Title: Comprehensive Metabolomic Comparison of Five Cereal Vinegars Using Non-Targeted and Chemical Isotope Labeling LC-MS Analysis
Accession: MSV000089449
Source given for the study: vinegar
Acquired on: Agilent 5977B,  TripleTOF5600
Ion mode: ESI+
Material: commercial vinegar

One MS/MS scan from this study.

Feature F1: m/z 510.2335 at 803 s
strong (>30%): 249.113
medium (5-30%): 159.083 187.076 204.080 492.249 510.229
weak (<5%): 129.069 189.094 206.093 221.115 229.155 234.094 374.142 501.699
Best ion formula, uncertain: C25H36NO10+. (p = 0.57).
Assigned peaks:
  249.113 C14H17O4+
  234.094 C16H12NO+
  204.080 C15H10N+
  187.076 C12H11O2+
